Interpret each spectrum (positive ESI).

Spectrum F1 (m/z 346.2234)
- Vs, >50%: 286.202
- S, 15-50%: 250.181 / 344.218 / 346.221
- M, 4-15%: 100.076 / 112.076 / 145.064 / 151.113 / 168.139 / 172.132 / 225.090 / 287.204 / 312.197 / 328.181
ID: Precursor loses C2H4O2 to 286.202. Ion C17H32NO6+, likely [M+H]+ of C17H31NO6; structure open. A better scan would help confirm this. Elutes at 3.4 min.

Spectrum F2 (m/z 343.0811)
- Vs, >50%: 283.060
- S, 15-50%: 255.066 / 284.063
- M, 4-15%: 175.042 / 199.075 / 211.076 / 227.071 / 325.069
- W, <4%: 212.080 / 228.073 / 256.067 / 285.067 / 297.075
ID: Precursor loses C2H4O2 to 283.060. Ion C18H15O7+, likely [M+H]+ of C18H14O7; structure open. Elutes at 3.6 min.

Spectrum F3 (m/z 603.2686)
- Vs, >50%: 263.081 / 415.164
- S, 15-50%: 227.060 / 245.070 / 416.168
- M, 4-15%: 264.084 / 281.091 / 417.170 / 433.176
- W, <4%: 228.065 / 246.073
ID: Tentative formulas, best first: C32H40N2NaO8+ (100% of fragment height). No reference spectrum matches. Elutes at 3.6 min.

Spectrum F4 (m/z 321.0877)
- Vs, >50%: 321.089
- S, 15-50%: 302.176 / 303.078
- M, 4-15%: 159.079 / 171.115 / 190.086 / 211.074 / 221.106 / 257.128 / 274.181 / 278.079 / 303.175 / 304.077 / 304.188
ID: Precursor loses H2O to 303.078. Ion formula C18H13N2O4+; adduct and structure open. A better scan would help confirm this. Elutes at 3.7 min.

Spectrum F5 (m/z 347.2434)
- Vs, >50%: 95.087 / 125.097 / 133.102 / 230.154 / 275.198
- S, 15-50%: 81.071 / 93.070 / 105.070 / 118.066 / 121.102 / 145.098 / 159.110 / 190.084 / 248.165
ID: Ion C18H35O6+, likely [M+H]+ of C18H34O6; structure open. Likely class: Fatty Acyls. A better scan would help confirm this. Elutes at 3.9 min.

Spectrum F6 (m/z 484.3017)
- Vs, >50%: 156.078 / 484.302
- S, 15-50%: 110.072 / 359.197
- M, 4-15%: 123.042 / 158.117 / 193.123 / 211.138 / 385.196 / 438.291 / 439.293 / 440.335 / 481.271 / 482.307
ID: Tentative formulas, best first: C24H42N3O7+ (70% of fragment height). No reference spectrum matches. Elutes at 4.0 min.

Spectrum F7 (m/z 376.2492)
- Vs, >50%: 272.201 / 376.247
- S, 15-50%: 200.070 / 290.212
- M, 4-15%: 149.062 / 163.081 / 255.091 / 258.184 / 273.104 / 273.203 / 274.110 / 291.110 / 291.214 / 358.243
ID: Ion formula C22H34NO4+; adduct and structure open. A better scan would help confirm this. Elutes at 4.4 min.
Chance of each structure for C22H30O4 [M+NH4]+: Canrenoic acid, CC12CCC(=O)C=C1C=CC1C2CCC2(C)C1CCC2(O)CCC(=O)O 0.21; 4'-oxomacrophorin A, C=C1CCC2C(C)(C)CCCC2(C)C1CC12OC1C(=O)C(CO)=CC2=O 0.05; other 0.74

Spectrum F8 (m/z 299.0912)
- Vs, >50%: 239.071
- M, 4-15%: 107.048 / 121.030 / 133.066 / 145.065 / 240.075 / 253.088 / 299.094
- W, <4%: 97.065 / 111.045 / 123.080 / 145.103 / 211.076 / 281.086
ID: Precursor loses C2H4O2 to 239.071. Ion C17H15O5+, likely [M+H]+ of C17H14O5; structure open. Elutes at 4.4 min.

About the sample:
Organism or sample type: Ceratotherium simum simum
Instrument: maXis
Study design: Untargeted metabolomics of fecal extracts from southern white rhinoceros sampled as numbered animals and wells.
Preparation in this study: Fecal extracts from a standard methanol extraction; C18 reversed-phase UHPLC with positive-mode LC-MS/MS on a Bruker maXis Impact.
Material: feces
Extract: methanol
Method: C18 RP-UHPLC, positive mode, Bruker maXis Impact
Study: SD Zoo - TheWilds - Maxis
MassIVE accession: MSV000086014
